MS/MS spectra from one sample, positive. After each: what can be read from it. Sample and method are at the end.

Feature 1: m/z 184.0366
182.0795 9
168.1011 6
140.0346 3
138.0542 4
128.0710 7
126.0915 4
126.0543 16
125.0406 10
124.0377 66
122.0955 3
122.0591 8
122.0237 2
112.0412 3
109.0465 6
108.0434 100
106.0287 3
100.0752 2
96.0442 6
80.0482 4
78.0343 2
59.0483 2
Ion formula probably C6H11KNO3+. This ion alone may not settle the call. Confidence 0.74. RT 0.2 min.
Peak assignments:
  m/z 80.0482 C5H6N+
  m/z 96.0442 C5H6NO+ (loss of CH5KO2)
  m/z 108.0434 C6H6NO+ (loss of H5KO2)
  m/z 126.0543 C6H8NO2+ (loss of H3KO)

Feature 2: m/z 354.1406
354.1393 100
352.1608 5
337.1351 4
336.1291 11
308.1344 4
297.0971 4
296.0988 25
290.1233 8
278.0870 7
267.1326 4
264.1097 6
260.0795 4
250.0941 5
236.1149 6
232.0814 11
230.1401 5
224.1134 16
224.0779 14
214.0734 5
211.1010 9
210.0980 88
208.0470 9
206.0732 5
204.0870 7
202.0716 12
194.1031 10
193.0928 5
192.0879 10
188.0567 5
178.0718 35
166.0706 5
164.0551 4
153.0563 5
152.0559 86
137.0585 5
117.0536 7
C14H20N5O6+; most likely C14H19N5O6 as [M+H]+. No structure assigned. Confidence 0.78. RT 0.4 min.
Peak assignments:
  m/z 117.0536 C5H9O3+
  m/z 137.0585 C8H9O2+
  m/z 152.0559 C5H6N5O+
  m/z 178.0718 C7H8N5O+
  m/z 192.0879 C8H10N5O+
  m/z 194.1031 C8H12N5O+
  m/z 202.0716 C9H8N5O+
  m/z 204.0870 C9H10N5O+
  m/z 208.0470 C9H8N2O4+•
  m/z 210.0980 C8H12N5O2+
  m/z 224.0779 C10H12N2O4+•
  m/z 224.1134 C9H14N5O2+
  m/z 232.0814 C10H10N5O2+
  m/z 267.1326 C13H19N2O4+ (loss of CHN3O2)
  m/z 278.0870 C11H12N5O4+ (loss of C3H8O2)
  m/z 290.1233 C13H16N5O3+ (loss of CH2O2 + H2O)
  m/z 296.0988 C13H16N2O6+•
  m/z 308.1344 C13H18N5O4+ (loss of CH2O2)
  m/z 336.1291 C14H18N5O5+ (loss of H2O)
  m/z 354.1393 C14H20N5O6+ precursor

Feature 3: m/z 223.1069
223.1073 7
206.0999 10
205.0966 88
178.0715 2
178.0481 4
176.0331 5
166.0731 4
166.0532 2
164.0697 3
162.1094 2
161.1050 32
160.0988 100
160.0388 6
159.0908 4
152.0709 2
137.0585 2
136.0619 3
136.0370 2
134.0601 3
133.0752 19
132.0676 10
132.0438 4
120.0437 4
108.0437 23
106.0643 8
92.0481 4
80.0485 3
Ion formula probably C11H15N2O3+. This spectrum alone may not be enough to confirm it. Confidence 0.75. RT 0.5 min.
Peak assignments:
  m/z 92.0481 C6H6N+
  m/z 106.0643 C7H8N+
  m/z 108.0437 C6H6NO+
  m/z 120.0437 C7H6NO+
  m/z 132.0438 C8H6NO+ (loss of C3H9NO2)
  m/z 132.0676 C8H8N2+•
  m/z 133.0752 C8H9N2+ (loss of C3H6O3)
  m/z 159.0908 C10H11N2+ (loss of CH2O2 + H2O)
  m/z 160.0388 C9H6NO2+ (loss of C2H9NO)
  m/z 160.0988 C10H12N2+•
  m/z 205.0966 C11H13N2O2+ (loss of H2O)
  m/z 223.1073 C11H15N2O3+ precursor

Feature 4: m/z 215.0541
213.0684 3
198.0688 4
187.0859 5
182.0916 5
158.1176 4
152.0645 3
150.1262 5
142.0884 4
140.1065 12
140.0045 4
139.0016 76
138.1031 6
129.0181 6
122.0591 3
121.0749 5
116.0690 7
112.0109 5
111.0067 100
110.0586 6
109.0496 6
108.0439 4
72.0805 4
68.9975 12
Ion formula probably C9H11O6+. Confidence 0.59. RT 0.5 min.
Peak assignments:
  m/z 68.9975 C3HO2+
  m/z 111.0067 C5H3O3+
  m/z 129.0181 C5H5O4+ (loss of C4H6O2)

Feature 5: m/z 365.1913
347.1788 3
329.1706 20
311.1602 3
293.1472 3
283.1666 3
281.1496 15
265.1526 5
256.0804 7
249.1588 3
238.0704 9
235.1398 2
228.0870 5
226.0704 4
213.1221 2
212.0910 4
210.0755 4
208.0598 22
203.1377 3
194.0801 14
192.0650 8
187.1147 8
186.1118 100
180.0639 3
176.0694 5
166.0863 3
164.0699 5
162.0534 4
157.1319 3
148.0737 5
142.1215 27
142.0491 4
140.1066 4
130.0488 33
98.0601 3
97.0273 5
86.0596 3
Ion formula probably C15H29N2O8+. Confidence 0.70. RT 0.6 min.
Peak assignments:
  m/z 97.0273 C5H5O2+
  m/z 130.0488 C5H8NO3+
  m/z 140.1066 C8H14NO+
  m/z 142.1215 C8H16NO+
  m/z 164.0699 C9H10NO2+
  m/z 176.0694 C10H10NO2+
  m/z 186.1118 C9H16NO3+
  m/z 192.0650 C10H10NO3+
  m/z 194.0801 C10H12NO3+
  m/z 265.1526 C14H21N2O3+

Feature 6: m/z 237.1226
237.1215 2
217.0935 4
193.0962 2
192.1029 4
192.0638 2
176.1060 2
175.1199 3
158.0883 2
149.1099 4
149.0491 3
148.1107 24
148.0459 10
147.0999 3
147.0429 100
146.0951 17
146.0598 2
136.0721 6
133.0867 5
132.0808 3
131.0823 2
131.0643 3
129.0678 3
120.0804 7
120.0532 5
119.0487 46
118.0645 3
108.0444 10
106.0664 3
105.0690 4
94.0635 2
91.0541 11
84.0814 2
Ion formula C12H17N2O3+; adduct and structure open. This scan alone may not settle the call. Confidence 0.95. RT 0.7 min.
Peak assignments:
  m/z 91.0541 C7H7+
  m/z 105.0690 C8H9+
  m/z 108.0444 C6H6NO+
  m/z 119.0487 C8H7O+
  m/z 120.0804 C8H10N+
  m/z 146.0951 C10H12N+ (loss of C2H5NO3)
  m/z 147.0429 C9H7O2+ (loss of C3H10N2O)
  m/z 148.1107 C10H14N+ (loss of C2H3NO3)
  m/z 237.1215 C12H17N2O3+ precursor

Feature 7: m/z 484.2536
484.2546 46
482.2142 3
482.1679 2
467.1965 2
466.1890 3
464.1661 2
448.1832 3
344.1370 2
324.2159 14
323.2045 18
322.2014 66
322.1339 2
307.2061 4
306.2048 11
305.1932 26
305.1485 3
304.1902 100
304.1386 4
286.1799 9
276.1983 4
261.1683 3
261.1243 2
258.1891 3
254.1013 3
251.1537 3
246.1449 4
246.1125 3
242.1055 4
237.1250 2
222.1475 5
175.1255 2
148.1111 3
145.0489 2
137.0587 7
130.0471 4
C24H38NO9+; most likely C24H37NO9 as [M+H]+. No structure assigned. Confidence 0.87. RT 0.8 min.
Peak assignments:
  m/z 137.0587 C8H9O2+
  m/z 222.1475 C13H20NO2+
  m/z 304.1386 C13H22NO7+
  m/z 304.1902 C18H26NO3+
  m/z 306.2048 C18H28NO3+
  m/z 324.2159 C18H30NO4+
  m/z 484.2546 C24H38NO9+ precursor

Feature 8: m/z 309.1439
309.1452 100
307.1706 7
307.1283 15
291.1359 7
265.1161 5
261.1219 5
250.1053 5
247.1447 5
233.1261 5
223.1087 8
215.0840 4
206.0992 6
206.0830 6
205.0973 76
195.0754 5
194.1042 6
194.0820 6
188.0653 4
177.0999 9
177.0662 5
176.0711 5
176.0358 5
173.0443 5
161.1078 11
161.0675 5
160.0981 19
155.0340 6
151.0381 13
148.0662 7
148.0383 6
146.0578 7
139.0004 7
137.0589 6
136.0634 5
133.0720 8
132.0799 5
Mass differences fit C5H8O4 to 177.0999. Small ions: 132.0799 C9H10N+. RT 0.8 min.

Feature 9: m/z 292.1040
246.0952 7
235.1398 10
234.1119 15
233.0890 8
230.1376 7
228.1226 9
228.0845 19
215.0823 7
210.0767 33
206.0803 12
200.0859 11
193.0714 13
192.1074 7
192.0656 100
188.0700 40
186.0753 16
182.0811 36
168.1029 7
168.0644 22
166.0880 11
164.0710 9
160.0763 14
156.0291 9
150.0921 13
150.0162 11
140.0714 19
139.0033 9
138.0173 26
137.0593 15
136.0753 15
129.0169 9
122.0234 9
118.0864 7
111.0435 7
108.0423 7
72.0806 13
Small ions: 168.0644 C8H10NO3+, 137.0593 C8H9O2+, 136.0753 C8H10NO+, 111.0435 C6H7O2+, 72.0806 C4H10N+. RT 0.9 min.

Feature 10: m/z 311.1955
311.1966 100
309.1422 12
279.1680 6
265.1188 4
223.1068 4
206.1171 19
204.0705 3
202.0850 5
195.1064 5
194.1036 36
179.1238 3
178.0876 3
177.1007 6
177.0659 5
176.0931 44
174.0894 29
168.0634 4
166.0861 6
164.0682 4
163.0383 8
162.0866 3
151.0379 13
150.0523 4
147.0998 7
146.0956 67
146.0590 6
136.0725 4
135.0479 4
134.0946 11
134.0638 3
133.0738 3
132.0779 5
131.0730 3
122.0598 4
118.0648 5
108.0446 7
Small ions: 146.0956 C10H12N+, 122.0598 C7H8NO+, 118.0648 C8H8N+. Formula candidates: C16H27N2O4+ (62% of fragment height). RT 0.9 min.

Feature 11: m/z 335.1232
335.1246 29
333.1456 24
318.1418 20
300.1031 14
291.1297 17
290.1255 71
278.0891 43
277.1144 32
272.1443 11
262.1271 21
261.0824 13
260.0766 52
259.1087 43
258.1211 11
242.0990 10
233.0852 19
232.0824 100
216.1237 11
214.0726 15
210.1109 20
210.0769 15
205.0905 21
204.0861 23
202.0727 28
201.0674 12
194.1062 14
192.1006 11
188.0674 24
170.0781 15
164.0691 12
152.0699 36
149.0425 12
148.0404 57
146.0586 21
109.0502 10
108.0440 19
Small ions: 152.0699 C8H10NO2+, 109.0502 C4H5N4+, 108.0440 C6H6NO+. RT 0.9 min.

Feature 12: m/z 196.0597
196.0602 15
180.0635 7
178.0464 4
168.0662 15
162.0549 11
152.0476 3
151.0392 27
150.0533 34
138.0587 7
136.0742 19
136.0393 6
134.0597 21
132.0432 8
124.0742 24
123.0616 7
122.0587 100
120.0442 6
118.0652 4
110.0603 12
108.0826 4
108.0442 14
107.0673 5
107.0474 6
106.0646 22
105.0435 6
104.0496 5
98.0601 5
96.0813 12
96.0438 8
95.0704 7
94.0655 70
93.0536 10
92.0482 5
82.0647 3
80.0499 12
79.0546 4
Ion formula probably C9H10NO4+. Confidence 0.53. RT 1.0 min.
Peak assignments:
  m/z 79.0546 C6H7+
  m/z 80.0499 C5H6N+
  m/z 92.0482 C6H6N+
  m/z 94.0655 C6H8N+
  m/z 96.0438 C5H6NO+
  m/z 98.0601 C5H8NO+ (loss of C4H2O3)
  m/z 104.0496 C7H6N+ (loss of C2H4O4)
  m/z 106.0646 C7H8N+ (loss of C2H2O4)
  m/z 108.0442 C6H6NO+ (loss of C3H4O3)
  m/z 110.0603 C6H8NO+ (loss of C3H2O3)
  m/z 120.0442 C7H6NO+ (loss of C2H4O3)
  m/z 122.0587 C7H8NO+ (loss of C2H2O3)
  m/z 124.0742 C7H10NO+ (loss of C2O3)
  m/z 132.0432 C8H6NO+ (loss of CH2O2 + H2O)
  m/z 134.0597 C8H8NO+ (loss of CH2O3)
  m/z 136.0393 C7H6NO2+ (loss of C2H4O2)
  m/z 150.0533 C8H8NO2+ (loss of CH2O2)
  m/z 196.0602 C9H10NO4+ precursor

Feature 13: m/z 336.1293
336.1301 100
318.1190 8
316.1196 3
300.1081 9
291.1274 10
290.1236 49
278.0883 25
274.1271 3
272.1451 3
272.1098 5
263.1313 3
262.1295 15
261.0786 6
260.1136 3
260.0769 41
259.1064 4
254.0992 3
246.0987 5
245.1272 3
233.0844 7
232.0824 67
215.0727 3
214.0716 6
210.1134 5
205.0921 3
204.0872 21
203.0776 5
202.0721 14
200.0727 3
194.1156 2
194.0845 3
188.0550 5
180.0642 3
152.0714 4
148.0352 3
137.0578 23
Mass differences fit CH2O2 to 290.1236, C5H8O4 to 204.0872. RT 1.0 min.

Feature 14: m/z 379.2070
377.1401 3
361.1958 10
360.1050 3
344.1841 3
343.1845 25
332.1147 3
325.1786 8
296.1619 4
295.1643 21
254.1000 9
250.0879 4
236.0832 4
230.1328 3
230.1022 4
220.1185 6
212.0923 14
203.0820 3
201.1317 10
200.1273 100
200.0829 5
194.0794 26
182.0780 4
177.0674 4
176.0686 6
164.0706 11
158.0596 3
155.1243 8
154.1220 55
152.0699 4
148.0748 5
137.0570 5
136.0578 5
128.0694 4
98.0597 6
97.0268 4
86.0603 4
C16H31N2O8+; most likely C16H30N2O8 as [M+H]+. No structure assigned. Confidence 0.78. RT 1.0 min.
Peak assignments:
  m/z 98.0597 C5H8NO+
  m/z 128.0694 C6H10NO2+
  m/z 148.0748 C9H10NO+
  m/z 154.1220 C9H16NO+
  m/z 164.0706 C9H10NO2+
  m/z 194.0794 C10H12NO3+
  m/z 200.1273 C10H18NO3+
  m/z 295.1643 C15H23N2O4+ (loss of CH8O4)
  m/z 343.1845 C16H27N2O6+ (loss of 2 H2O)
  m/z 361.1958 C16H29N2O7+ (loss of H2O)
Ranked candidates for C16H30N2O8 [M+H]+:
  CC(C)CC(NC(=O)CCCNCC1(O)OC(CO)C(O)C1O)C(=O)O (in silico) 0.07
  CCC(C)C(NC(=O)CCCNCC1(O)OC(CO)C(O)C1O)C(=O)O (in silico) 0.04
  not listed 0.89

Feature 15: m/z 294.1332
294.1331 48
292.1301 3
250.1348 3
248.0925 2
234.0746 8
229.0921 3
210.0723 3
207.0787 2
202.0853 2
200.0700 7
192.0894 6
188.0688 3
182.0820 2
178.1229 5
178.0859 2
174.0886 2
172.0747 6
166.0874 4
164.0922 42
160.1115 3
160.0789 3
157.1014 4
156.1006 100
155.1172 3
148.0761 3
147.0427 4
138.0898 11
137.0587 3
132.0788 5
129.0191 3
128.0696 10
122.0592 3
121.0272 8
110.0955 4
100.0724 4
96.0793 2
C15H20NO5+; most likely C15H19NO5 as [M+H]+. No structure assigned. Confidence 0.82. RT 1.0 min.
Peak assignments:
  m/z 121.0272 C7H5O2+
  m/z 128.0696 C6H10NO2+
  m/z 138.0898 C8H12NO+
  m/z 147.0427 C9H7O2+
  m/z 156.1006 C8H14NO2+
  m/z 172.0747 C11H10NO+
  m/z 200.0700 C12H10NO2+ (loss of C3H10O3)
  m/z 234.0746 C12H12NO4+ (loss of C3H8O)

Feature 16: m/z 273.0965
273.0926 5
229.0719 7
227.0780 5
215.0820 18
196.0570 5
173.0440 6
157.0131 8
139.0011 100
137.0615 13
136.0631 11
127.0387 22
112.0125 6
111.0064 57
Ion formula probably C12H17O7+. Confidence 0.83. RT 1.1 min.
Peak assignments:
  m/z 111.0064 C5H3O3+
  m/z 127.0387 C6H7O3+
  m/z 157.0131 C6H5O5+
  m/z 173.0440 C7H9O5+
  m/z 273.0926 C12H17O7+ precursor
Ranked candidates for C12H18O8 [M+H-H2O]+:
  3-acetyloxy-5-ethoxy-3-ethoxycarbonyl-5-oxopentanoic acid, CCOC(=O)CC(CC(=O)O)(OC(C)=O)C(=O)OCC 0.13
  not listed 0.87

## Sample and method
Source given for the study: food metagenome
Acquired on: maXis
Study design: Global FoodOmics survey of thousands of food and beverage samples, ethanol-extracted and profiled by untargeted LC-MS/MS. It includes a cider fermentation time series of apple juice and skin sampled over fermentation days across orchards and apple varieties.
Sample: material: food; extract: ethanol-water; method: C18 reverse phase, positive ESI, maXis Impact HD
Data set: GFOP - Food - Plate1-26;28
